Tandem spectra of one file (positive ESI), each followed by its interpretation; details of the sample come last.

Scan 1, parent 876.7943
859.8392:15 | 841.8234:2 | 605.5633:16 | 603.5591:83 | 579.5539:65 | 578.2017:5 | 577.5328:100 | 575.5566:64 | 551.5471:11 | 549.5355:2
The ion is C55H106NO6+. A better scan would help confirm this. Eluted at 69.7 min.

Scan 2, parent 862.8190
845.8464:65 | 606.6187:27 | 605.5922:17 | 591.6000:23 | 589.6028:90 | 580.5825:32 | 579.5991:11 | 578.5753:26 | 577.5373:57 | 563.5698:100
Tentative composition C55H108NO5+. A better scan would help confirm this. Eluted at 70.8 min.

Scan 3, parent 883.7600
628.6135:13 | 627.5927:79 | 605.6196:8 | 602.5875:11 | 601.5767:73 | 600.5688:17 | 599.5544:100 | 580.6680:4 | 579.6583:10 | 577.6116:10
Tentative composition C55H104NaO6+. A better scan would help confirm this. Eluted at 70.7 min.

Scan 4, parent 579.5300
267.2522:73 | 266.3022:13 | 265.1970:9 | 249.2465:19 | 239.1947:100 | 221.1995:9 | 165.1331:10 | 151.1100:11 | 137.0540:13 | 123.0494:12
The ion is C37H71O4+. A better scan would help confirm this. Eluted at 70.5 min.

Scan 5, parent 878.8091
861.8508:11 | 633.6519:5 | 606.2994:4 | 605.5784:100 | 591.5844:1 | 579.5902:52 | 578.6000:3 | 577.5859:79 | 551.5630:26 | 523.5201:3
Tentative composition C55H108NO6+. A better scan would help confirm this. Eluted at 70.3 min.

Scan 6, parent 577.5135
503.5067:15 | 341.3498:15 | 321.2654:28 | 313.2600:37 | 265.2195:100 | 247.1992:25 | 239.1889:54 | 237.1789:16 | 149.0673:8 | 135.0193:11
Tentative composition C37H69O4+. A better scan would help confirm this. Eluted at 69.5 min.

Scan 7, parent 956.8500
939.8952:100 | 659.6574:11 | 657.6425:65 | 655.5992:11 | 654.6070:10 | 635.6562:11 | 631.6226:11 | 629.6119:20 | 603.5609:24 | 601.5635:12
Tentative composition C61H114NO6+. A better scan would help confirm this. Eluted at 70.1 min.

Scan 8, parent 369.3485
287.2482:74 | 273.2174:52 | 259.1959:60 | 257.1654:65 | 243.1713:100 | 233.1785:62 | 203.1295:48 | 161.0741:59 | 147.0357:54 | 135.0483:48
The ion is C27H45+. A better scan would help confirm this. Some main peaks are unassigned, so the spectrum may be mixed. Eluted at 70.0 min.

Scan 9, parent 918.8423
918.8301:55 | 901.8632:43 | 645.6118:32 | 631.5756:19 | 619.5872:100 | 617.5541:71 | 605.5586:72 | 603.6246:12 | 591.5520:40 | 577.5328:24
Tentative composition C58H112NO6+. Eluted at 70.8 min.

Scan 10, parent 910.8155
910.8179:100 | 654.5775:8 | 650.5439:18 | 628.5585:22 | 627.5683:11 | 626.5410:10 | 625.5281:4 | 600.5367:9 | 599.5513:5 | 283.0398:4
Tentative composition C59H108NO5+. A better scan would help confirm this. Eluted at 70.1 min.

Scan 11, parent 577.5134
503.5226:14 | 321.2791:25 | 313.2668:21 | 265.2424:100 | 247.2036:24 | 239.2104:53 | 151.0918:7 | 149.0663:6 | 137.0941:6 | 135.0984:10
The ion is C37H69O4+. A better scan would help confirm this. Eluted at 70.6 min.

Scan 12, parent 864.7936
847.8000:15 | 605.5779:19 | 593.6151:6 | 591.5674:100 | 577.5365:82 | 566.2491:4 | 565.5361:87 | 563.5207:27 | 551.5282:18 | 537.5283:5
Tentative composition C54H106NO6+. Eluted at 69.6 min.

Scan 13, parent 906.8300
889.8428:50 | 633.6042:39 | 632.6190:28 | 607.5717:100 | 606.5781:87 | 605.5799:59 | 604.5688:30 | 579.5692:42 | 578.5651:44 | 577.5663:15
Tentative composition C57H110NO6+. What was isolated is the M+2 isotope of that ion. Eluted at 70.1 min.

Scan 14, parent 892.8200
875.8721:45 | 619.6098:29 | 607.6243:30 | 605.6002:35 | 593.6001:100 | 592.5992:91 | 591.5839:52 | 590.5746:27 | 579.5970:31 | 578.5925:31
Tentative composition C56H110NO6+. A better scan would help confirm this. Eluted at 69.7 min.

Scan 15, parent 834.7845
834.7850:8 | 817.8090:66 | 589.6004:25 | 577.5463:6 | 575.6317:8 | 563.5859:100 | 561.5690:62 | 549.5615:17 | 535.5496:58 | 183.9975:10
Tentative composition C53H104NO5+. A better scan would help confirm this. Eluted at 69.8 min.

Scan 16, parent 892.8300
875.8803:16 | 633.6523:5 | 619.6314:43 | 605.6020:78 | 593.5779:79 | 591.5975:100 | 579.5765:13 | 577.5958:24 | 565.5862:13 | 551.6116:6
Tentative composition C56H110NO6+. A better scan would help confirm this. Eluted at 70.9 min.

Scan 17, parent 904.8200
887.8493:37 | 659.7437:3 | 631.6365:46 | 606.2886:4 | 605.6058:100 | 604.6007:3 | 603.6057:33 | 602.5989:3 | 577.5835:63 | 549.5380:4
Tentative composition C57H110NO6+. A better scan would help confirm this. Eluted at 69.9 min.

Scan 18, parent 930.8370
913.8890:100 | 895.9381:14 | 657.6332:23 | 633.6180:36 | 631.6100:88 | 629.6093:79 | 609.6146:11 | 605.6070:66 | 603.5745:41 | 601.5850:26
Tentative composition C59H112NO6+. Eluted at 70.6 min.

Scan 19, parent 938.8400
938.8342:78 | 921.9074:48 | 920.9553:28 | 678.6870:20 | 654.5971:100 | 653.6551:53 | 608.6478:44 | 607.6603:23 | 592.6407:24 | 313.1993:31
Tentative composition C61H110NO5+. What was isolated is the M+2 isotope of that ion. Eluted at 70.4 min.

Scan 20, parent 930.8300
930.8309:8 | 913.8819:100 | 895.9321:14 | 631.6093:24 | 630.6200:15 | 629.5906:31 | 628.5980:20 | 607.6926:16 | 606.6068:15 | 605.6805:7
Tentative composition C59H110NO6+. What was isolated is the M+2 isotope of that ion. Eluted at 69.6 min.

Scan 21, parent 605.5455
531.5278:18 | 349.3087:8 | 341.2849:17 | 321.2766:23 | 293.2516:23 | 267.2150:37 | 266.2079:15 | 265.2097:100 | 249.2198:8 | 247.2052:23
Tentative composition C39H73O4+. Eluted at 70.2 min.

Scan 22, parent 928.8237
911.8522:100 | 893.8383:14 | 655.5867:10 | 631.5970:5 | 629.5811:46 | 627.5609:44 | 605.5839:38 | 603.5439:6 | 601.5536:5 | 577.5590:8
The ion is C59H110NO6+. A better scan would help confirm this. Eluted at 69.4 min.

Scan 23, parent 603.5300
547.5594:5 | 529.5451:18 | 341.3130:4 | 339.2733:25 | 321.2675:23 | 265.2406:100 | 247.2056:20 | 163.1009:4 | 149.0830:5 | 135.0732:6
The ion is C39H71O4+. A better scan would help confirm this. Eluted at 70.3 min.

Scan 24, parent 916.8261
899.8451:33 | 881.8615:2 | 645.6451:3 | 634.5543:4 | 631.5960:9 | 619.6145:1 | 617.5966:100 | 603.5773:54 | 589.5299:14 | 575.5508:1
Tentative composition C58H110NO6+. Eluted at 69.5 min.

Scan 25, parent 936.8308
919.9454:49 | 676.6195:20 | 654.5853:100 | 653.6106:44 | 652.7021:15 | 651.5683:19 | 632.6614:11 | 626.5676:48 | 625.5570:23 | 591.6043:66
Tentative composition C61H110NO5+. A better scan would help confirm this. Eluted at 70.2 min.

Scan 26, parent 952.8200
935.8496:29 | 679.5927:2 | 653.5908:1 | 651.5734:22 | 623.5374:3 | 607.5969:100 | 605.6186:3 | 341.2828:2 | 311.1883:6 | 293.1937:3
The ion is C61H110NO6+. Class: Glycerolipids. A better scan would help confirm this. Eluted at 69.8 min.

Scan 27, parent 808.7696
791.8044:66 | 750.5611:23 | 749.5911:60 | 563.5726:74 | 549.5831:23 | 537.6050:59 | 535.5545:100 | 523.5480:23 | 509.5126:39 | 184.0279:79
Tentative composition C51H102NO5+. A better scan would help confirm this. Eluted at 69.9 min.

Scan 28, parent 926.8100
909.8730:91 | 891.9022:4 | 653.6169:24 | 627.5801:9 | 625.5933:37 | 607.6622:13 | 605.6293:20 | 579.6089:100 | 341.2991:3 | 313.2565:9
The ion is C59H108NO6+. A better scan would help confirm this. Eluted at 69.5 min.

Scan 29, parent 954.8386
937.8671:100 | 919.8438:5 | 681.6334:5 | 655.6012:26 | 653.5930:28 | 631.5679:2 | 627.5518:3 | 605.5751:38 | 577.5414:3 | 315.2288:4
Tentative composition C61H112NO6+. A better scan would help confirm this. Some main peaks are unassigned, so the spectrum may be mixed. Eluted at 69.7 min.

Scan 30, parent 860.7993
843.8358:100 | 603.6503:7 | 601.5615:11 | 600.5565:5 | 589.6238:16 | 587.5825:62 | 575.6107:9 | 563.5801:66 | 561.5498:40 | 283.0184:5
The ion is C55H106NO5+. A better scan would help confirm this. Eluted at 70.0 min.

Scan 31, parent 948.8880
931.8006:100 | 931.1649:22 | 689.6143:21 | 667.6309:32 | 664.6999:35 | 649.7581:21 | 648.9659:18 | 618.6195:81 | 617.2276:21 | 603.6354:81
Tentative composition C60H118NO6+. Eluted at 70.6 min.

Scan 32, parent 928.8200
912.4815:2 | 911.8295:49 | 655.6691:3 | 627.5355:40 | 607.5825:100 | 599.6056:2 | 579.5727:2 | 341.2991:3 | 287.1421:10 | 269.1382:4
Tentative composition C59H110NO6+. A better scan would help confirm this. Eluted at 70.5 min.

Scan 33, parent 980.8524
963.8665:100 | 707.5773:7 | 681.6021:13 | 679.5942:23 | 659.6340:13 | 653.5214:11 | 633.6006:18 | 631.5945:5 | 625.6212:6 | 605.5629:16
Tentative composition C63H114NO6+. A better scan would help confirm this. Eluted at 69.9 min.

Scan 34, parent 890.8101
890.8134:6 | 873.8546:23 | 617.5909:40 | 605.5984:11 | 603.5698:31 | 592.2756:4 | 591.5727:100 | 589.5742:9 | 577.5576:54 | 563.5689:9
Tentative composition C56H108NO6+. A better scan would help confirm this. Eluted at 69.4 min.

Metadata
Source: Homo sapiens
Acquired on: LTQ Orbitrap Velos
Preparation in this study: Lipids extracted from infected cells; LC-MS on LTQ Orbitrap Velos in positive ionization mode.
This injection: time: 0 h post-infection; strain: 2B4; method: lipidomics, positive ionization, LTQ Orbitrap Velos; treatment: mock infection; material: cells; dose: MOI 5
Study: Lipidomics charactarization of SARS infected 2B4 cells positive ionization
